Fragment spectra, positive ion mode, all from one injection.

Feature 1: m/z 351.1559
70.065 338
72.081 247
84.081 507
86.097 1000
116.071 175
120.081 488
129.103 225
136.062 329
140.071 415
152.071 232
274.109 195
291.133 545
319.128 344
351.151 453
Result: Ion formula probably C17H23N2O6+. RT = 2.4 min.
Peak assignments: 70.065: C4H8N+; 72.081: C4H10N+; 84.081: C5H10N+; 86.097: C5H12N+; 116.071: C5H10NO2+; 120.081: C8H10N+; 129.103: C6H13N2O+; 140.071: C7H10NO2+; 152.071: C8H10NO2+; 291.133: C15H19N2O4+ (loss of C2H4O2); 319.128: C16H19N2O5+ (loss of CH4O); 351.151: C17H23N2O6+ (precursor)

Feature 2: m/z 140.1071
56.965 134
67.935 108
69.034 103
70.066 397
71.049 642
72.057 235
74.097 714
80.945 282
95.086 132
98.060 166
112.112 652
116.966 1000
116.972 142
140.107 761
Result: Ion C8H14NO+, likely [M+H]+ of C8H13NO; structure open. RT = 2.6 min.
Peak assignments: 69.034: C4H5O+ (loss of C4H9N); 70.066: C4H8N+ (loss of C4H6O); 71.049: C4H7O+ (loss of C4H7N); 74.097: C4H12N+ (loss of C4H2O); 95.086: C7H11+ (loss of CH3NO); 98.060: C5H8NO+ (loss of C3H6); 112.112: C7H14N+ (loss of CO); 140.107: C8H14NO+ (precursor)

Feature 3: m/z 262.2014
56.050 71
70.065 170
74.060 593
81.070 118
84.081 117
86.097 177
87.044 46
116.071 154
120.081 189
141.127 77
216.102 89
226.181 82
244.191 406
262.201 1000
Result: Ion C13H28NO4+, likely [M+H]+ of C13H27NO4; structure open. RT = 2.4 min.
Peak assignments: 56.050: C3H6N+; 70.065: C4H8N+; 74.060: C3H8NO+; 81.070: C6H9+; 84.081: C5H10N+; 86.097: C5H12N+; 87.044: C4H7O2+; 116.071: C5H10NO2+; 120.081: C8H10N+; 141.127: C9H17O+; 226.181: C13H24NO2+ (loss of 2 H2O); 244.191: C13H26NO3+ (loss of H2O); 262.201: C13H28NO4+ (precursor)

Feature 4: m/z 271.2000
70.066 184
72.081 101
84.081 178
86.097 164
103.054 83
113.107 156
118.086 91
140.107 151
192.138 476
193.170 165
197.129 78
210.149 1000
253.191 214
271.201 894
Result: Ion formula probably C14H27N2O3+. RT = 2.5 min.
Peak assignments: 70.066: C4H8N+; 72.081: C4H10N+; 84.081: C5H10N+; 86.097: C5H12N+; 103.054: C8H7+; 113.107: C6H13N2+; 118.086: C5H12NO2+; 140.107: C8H14NO+; 192.138: C12H18NO+ (loss of C2H9NO2); 193.170: C12H21N2+ (loss of C2H6O3); 197.129: C10H17N2O2+ (loss of C4H10O); 210.149: C12H20NO2+ (loss of C2H7NO); 253.191: C14H25N2O2+ (loss of H2O); 271.201: C14H27N2O3+ (precursor)

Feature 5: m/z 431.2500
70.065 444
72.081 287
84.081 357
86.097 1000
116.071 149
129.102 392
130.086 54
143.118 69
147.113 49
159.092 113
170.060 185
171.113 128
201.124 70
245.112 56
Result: Tentatively CCC(C)C(N)C(=O)NC(C)C(=O)NC(C(=O)NC(CCC(=O)O)C(=O)O)C(C)C or a related isomer (C19H34N4O7, [M+H]+). RT = 2.5 min.
Peak assignments: 70.065: C4H8N+; 72.081: C4H10N+; 84.081: C5H10N+; 86.097: C5H12N+; 116.071: C5H10NO2+; 129.102: C6H13N2O+; 130.086: C6H12NO2+; 143.118: C7H15N2O+; 147.113: C6H15N2O2+; 159.092: C10H11N2+; 170.060: C11H8NO+; 171.113: C8H15N2O2+; 201.124: C9H17N2O3+; 245.112: C10H17N2O5+

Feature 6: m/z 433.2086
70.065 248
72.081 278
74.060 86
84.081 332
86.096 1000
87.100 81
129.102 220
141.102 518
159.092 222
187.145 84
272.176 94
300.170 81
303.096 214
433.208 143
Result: Tentatively CCC(C)C(N)C(=O)NC(Cc1c[nH]c2ccccc12)C(=O)NC(CC(=O)O)C(=O)O or a related isomer (C21H28N4O6, [M+H]+). Likely class: Polypeptides. RT = 2.5 min.
Peak assignments: 70.065: C4H8N+; 72.081: C4H10N+; 74.060: C3H8NO+; 84.081: C5H10N+; 86.096: C5H12N+; 129.102: C6H13N2O+; 141.102: C7H13N2O+; 159.092: C10H11N2+; 187.145: C9H19N2O2+; 272.176: C16H22N3O+; 300.170: C17H22N3O2+; 433.208: C21H29N4O6+ (precursor)
Possible structures for C21H28N4O6 [M+H]+ (probability): CCC(C)C(N)C(=O)NC(Cc1c[nH]c2ccccc12)C(=O)NC(CC(=O)O)C(=O)O, p=34%; CC(C)CC(N)C(=O)NC(Cc1c[nH]c2ccccc12)C(=O)NC(CC(=O)O)C(=O)O, p=17%; none of these, p=49%

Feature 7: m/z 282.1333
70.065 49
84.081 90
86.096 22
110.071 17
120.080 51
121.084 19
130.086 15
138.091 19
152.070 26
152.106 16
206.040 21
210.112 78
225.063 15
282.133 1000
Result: Ion formula probably C14H20NO5+. A better scan would help confirm this. RT = 2.5 min.
Peak assignments: 70.065: C4H8N+; 84.081: C5H10N+; 86.096: C5H12N+; 120.080: C8H10N+; 130.086: C6H12NO2+; 138.091: C8H12NO+; 152.070: C8H10NO2+; 152.106: C9H14NO+; 210.112: C11H16NO3+ (loss of C3H4O2); 225.063: C10H11NO5+•; 282.133: C14H20NO5+ (precursor)

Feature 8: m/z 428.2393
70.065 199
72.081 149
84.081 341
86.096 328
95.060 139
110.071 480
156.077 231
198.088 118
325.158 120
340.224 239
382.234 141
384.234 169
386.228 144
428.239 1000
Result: Ion formula probably C20H34N3O7+. This ion alone may not settle the call. RT = 2.5 min.
Peak assignments: 70.065: C4H8N+; 72.081: C4H10N+; 84.081: C5H10N+; 86.096: C5H12N+; 95.060: C5H7N2+; 110.071: C5H8N3+; 156.077: C6H10N3O2+; 198.088: C8H12N3O3+; 340.224: C17H30N3O4+ (loss of C3H4O3); 382.234: C19H32N3O5+ (loss of CH2O2); 386.228: C18H32N3O6+ (loss of C2H2O); 428.239: C20H34N3O7+ (precursor)

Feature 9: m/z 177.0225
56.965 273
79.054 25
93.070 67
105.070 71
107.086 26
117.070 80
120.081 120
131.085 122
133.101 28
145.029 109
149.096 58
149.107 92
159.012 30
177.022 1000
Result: Precursor loses H2O to 159.012. Low-mass fragments fit 79.054 C6H7+. RT = 2.5 min

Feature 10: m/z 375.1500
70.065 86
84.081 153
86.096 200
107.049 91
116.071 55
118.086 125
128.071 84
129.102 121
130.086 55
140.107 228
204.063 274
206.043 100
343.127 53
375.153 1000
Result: Low-mass fragments fit 140.107 C8H14NO+, 129.102 C6H13N2O+, 128.071 C6H10NO2+, 118.086 C5H12NO2+, 116.071 C5H10NO2+, 86.096 C5H12N+, 84.081 C5H10N+, 70.065 C4H8N+. Possible markers: 86.096 (leucine or isoleucine immonium), 84.081 (lysine or pipecolate immonium), 70.065 (proline immonium). Formula candidates: C14H23N4O8+ 0.08. RT = 2.4 min

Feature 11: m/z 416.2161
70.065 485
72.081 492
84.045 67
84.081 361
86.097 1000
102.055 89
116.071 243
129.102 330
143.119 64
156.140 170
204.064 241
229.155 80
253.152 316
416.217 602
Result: Tentatively Leu-Val-Tyr, CC(C)CC(N)C(=O)NC(C(=O)NC(Cc1ccc(O)cc1)C(=O)O)C(C)C or a related isomer (C20H31N3O5, [M+Na]+). Likely class: Polypeptides. This ion alone may not settle the call. RT = 2.4 min.
Peak assignments: 70.065: C4H8N+; 72.081: C4H10N+; 84.045: C4H6NO+; 84.081: C5H10N+; 86.097: C5H12N+; 102.055: C4H8NO2+; 116.071: C5H10NO2+; 129.102: C6H13N2O+; 143.119: C7H15N2O+; 204.064: C9H11NNaO3+; 229.155: C11H21N2O3+; 253.152: C11H22N2NaO3+; 416.217: C20H31N3NaO5+ (precursor)

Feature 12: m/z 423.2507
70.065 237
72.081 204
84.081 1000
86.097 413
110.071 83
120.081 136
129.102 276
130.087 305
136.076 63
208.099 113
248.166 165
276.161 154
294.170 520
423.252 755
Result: Low-mass fragments fit 136.076 C8H10NO+, 130.087 C6H12NO2+, 129.102 C6H13N2O+, 120.081 C8H10N+, 110.071 C5H8N3+, 86.097 C5H12N+, 84.081 C5H10N+, 72.081 C4H10N+, 70.065 C4H8N+. Possible markers: 86.097 (leucine or isoleucine immonium), 84.081 (lysine or pipecolate immonium), 70.065 (proline immonium). RT = 2.4 min

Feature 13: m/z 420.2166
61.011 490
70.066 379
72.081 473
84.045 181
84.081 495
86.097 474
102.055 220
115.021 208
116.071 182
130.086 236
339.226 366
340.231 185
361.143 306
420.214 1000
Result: Precursor loses C3H9N to 361.143. Low-mass fragments fit 130.086 C6H12NO2+, 116.071 C5H10NO2+, 102.055 C4H8NO2+, 86.097 C5H12N+, 84.081 C5H10N+, 84.045 C4H6NO+, 72.081 C4H10N+, 70.066 C4H8N+. Possible markers: 86.097 (leucine or isoleucine immonium), 84.081 (lysine or pipecolate immonium), 84.045 (glutamate or glutamine fragment). Formula candidates: C18H34N3O6S+ 0.28. RT = 2.5 min

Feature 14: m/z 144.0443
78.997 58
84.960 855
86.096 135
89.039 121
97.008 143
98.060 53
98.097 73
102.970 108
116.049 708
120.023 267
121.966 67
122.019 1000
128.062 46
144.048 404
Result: Ion formula probably C9H6NO+. A better scan would help confirm this. Much of the strong signal is not assigned to this ion. RT = 2.3 min

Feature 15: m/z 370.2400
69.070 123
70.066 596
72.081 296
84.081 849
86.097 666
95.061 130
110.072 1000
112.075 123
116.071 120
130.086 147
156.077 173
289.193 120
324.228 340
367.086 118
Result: Low-mass fragments fit 156.077 C6H10N3O2+, 130.086 C6H12NO2+, 116.071 C5H10NO2+, 95.061 C5H7N2+, 86.097 C5H12N+, 84.081 C5H10N+, 72.081 C4H10N+, 70.066 C4H8N+, 69.070 C5H9+. Possible markers: 86.097 (leucine or isoleucine immonium), 84.081 (lysine or pipecolate immonium), 70.066 (proline immonium). RT = 2.6 min

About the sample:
Organism: Mus musculus
MS platform: Q Exactive
Preparation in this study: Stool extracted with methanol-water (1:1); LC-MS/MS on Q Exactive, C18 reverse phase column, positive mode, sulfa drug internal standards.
This injection: method: C18 reverse phase, positive mode, Q Exactive; strain: C57BL/6N; sleep: sleep deprivation; time: necropsy; treatment: MV; latitude and longitude as deposited: 42.06 N, 87.67 W; material: stool; extract: methanol-water (1:1)
Title: ONR Primary - Stool
Repository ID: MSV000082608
